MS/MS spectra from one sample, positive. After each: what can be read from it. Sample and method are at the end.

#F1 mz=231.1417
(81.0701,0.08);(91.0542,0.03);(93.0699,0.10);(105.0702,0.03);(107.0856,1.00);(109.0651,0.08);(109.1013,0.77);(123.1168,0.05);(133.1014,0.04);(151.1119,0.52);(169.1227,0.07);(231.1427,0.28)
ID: Ion formula probably C12H23O2S+. This spectrum alone may not be enough to confirm it. Estimated probability 0.83. Observed at 1.2 min.
Peaks: 231.1427 = precursor; 169.1227 = C10H17O2+ (C2H6S lost); 151.1119 = C10H15O+ (C2H8OS lost); 123.1168 = C9H15+; 109.1013 = C8H13+; 109.0651 = C7H9O+; 107.0856 = C8H11+; 93.0699 = C7H9+; 81.0701 = C6H9+

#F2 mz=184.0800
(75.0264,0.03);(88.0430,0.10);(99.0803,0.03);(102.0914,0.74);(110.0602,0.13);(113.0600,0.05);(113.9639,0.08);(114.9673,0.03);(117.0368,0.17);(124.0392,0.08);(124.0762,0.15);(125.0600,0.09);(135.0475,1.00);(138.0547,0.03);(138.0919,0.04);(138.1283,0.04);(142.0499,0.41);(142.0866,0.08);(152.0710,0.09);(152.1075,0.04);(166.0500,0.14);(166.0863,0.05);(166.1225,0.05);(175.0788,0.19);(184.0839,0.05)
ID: Low-mass fragments fit 124.0762 C7H10NO+, 110.0602 C6H8NO+. Observed at 1.9 min.

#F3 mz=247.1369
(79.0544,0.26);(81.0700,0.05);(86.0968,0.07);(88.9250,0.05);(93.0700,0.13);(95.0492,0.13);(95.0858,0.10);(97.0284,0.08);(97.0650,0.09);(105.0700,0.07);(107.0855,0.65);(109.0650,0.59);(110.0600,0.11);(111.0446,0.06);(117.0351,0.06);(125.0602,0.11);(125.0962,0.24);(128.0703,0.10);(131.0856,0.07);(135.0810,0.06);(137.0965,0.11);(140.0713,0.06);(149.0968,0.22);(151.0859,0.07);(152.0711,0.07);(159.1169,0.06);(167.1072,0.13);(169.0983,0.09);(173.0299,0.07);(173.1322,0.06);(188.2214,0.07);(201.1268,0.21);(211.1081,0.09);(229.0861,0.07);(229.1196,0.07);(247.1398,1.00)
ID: Low-mass fragments fit 173.1322 C13H17+, 125.0962 C8H13O+, 97.0650 C6H9O+, 95.0858 C7H11+, 81.0700 C6H9+. Observed at 0.9 min.

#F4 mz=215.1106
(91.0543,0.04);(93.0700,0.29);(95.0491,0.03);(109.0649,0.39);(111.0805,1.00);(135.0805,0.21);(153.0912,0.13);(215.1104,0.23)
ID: Candidate ion formulas, none certain: C11H19O2S+ (score 0.53, explains 88%). Under C11H19O2S+: fragments: 153.0912 C9H13O2+, 135.0805 C9H11O+, 111.0805 C7H11O+, 109.0649 C7H9O+, 93.0700 C7H9+, 91.0543 C7H7+. Observed at 0.9 min.

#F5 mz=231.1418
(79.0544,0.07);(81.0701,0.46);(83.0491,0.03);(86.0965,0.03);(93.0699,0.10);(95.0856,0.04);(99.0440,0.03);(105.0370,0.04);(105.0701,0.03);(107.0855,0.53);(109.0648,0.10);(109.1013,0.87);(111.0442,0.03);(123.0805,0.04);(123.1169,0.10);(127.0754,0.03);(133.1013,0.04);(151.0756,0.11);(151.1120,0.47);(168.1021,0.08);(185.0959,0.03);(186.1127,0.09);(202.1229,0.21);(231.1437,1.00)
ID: Candidate ion formulas, none certain: C12H23O2S+ (score 0.72, explains 78%). Under C12H23O2S+: main product ions: 151.1120 C10H15O+, 133.1013 C10H13+, 123.1169 C9H15+, 123.0805 C8H11O+, 109.1013 C8H13+, 109.0648 C7H9O+, 107.0855 C8H11+, 105.0370 C4H9OS+, 95.0856 C7H11+, 93.0699 C7H9+, 81.0701 C6H9+, 79.0544 C6H7+. Observed at 2.6 min.

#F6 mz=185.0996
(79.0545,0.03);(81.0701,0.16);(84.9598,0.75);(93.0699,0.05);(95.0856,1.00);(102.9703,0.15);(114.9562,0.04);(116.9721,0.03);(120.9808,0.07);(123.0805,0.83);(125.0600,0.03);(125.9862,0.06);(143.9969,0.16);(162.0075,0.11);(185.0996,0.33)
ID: Ion formula probably C10H17OS+. This spectrum alone may not be enough to confirm it. Estimated probability 0.84. Observed at 1.6 min.
Peaks: 185.0996 = precursor; 123.0805 = C8H11O+ (C2H6S lost); 95.0856 = C7H11+ (C3H6OS lost); 93.0699 = C7H9+ (C3H8OS lost); 81.0701 = C6H9+

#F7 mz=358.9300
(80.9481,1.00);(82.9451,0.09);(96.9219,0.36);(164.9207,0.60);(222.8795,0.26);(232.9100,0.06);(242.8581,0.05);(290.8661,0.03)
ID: Likely inorganic or metal-containing ion. Estimated probability 0.80. Observed at 0.6 min.

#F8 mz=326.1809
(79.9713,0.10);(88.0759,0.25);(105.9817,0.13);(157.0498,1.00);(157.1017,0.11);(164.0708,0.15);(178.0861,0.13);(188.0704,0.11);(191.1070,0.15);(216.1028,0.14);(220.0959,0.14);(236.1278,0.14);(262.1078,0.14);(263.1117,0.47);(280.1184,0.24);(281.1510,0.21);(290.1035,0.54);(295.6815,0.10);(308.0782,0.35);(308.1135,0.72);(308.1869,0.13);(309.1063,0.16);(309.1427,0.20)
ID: Ion formula probably C13H28NO8+. This ion alone may not settle the call. Observed at 2.4 min.

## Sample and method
Source given for the study: environmental samples
Acquired on: Q Exactive
Material: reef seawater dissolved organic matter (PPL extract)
Setting: coral reef, Moorea
Extract: solid-phase extraction (PPL)
Dataset: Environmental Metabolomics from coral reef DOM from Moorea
